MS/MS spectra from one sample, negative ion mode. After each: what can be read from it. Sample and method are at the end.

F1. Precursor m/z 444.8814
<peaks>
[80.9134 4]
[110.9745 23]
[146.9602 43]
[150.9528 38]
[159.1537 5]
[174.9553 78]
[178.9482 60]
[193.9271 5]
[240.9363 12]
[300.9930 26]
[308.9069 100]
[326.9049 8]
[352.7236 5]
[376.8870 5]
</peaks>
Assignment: Reads as inorganic or metal-containing ion. Confidence 0.80. Retention time: 704 s. Collision energy 40.

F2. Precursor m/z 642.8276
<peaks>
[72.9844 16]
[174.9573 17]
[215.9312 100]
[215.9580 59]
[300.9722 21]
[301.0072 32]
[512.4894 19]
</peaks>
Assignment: Reads as inorganic or metal-containing ion. Confidence 0.65. Retention time: 705 s. Collision energy 40.

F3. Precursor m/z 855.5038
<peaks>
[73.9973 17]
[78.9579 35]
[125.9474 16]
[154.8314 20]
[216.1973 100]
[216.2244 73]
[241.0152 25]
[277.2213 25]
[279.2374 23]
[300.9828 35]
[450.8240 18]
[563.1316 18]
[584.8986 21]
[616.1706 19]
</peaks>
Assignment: Ion formula probably C45H76O13P-. Much of the strong signal is not assigned to this ion. Retention time: 700 s. Collision energy 40.

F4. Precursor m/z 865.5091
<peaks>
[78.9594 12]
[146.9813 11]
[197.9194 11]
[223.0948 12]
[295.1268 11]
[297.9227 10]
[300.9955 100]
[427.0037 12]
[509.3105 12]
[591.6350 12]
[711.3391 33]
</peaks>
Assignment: A weak lead: PI 33:2, C42H77O13P, [M+HCOO]-. Another ion of the same compound would help confirm this. Confidence 0.70. Retention time: 701 s. Collision energy 40.
Peak formulas, by exact mass: 78.9594 O3P-; 300.9955 C7H10O11P-; 509.3105 C28H45O8-

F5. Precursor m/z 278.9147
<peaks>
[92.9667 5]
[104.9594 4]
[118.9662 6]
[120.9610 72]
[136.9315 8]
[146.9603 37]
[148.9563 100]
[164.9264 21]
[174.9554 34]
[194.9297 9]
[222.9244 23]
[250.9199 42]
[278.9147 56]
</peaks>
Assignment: Reads as inorganic or metal-containing ion. Confidence 0.80. Retention time: 701 s. Collision energy 40.

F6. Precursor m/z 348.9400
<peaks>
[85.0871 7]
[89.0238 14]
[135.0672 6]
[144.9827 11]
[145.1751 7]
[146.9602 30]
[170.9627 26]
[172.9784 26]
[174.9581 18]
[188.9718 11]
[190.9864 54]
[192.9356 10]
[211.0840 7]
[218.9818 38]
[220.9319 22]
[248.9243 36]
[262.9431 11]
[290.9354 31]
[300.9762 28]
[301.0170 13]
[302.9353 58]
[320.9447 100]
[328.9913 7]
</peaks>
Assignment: Reads as inorganic or metal-containing ion. Confidence 0.80. Retention time: 703 s. Collision energy 40.

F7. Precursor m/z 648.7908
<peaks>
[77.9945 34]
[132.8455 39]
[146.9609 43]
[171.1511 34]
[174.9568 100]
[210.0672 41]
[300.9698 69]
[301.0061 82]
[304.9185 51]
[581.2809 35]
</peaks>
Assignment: Reads as inorganic or metal-containing ion. A better scan would help confirm this. Confidence 0.78. Retention time: 703 s. Collision energy 40.

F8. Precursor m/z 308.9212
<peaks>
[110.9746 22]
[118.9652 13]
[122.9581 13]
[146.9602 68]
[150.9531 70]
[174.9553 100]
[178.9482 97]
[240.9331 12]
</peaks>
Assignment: Reads as inorganic or metal-containing ion. Confidence 0.80. The spectrum may be mixed. Retention time: 705 s. Collision energy 40.

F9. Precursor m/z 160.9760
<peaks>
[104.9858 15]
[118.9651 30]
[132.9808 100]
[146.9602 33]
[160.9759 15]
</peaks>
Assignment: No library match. Formula: undetermined. Neutral losses: CO to 132.9808, C2H2O to 118.9651. Retention time: 705 s. Collision energy 40.

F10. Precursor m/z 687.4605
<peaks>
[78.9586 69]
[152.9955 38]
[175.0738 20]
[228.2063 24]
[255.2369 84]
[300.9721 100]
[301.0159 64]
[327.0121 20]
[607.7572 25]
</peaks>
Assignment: Ion formula probably C37H68O9P-. Much of the strong signal is not assigned to this ion. Retention time: 703 s. Collision energy 40.

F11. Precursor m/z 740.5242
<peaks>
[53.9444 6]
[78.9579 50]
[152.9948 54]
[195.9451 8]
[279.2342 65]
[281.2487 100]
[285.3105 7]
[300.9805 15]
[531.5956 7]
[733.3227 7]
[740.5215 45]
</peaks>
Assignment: Composition C41H75NO8P-; not identified further. Retention time: 701 s. Collision energy 40.

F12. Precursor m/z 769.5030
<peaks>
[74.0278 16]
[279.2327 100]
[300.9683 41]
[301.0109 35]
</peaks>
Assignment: Ion formula probably C42H74O10P-. The spectrum may be mixed. Retention time: 702 s. Collision energy 40.

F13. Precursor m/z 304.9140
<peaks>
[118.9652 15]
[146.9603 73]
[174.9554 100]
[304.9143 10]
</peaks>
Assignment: Reads as inorganic or metal-containing ion. Confidence 0.80. Retention time: 701 s. Collision energy 40.

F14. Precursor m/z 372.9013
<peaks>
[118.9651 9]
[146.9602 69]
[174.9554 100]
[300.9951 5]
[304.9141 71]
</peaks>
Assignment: Reads as inorganic or metal-containing ion. Confidence 0.80. Retention time: 705 s. Collision energy 40.

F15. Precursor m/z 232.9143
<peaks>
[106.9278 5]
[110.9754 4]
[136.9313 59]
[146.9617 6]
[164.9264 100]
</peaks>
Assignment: Reads as inorganic or metal-containing ion. Confidence 0.80. Retention time: 704 s. Collision energy 40.

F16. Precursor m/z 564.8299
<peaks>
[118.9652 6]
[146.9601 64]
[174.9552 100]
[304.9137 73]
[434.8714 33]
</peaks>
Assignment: Reads as inorganic or metal-containing ion. Confidence 0.80. Retention time: 701 s. Collision energy 40.

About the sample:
Organism or sample type: Triticum aestivum
Instrument: Thermo Q Exactive HF-X Orbitrap
Run details: material: grain; method: negative polarity, C18; strain: Zhoumai 22; extract: 80% methanol; cultivar: ZM22; sample source: wheat grains
Dataset: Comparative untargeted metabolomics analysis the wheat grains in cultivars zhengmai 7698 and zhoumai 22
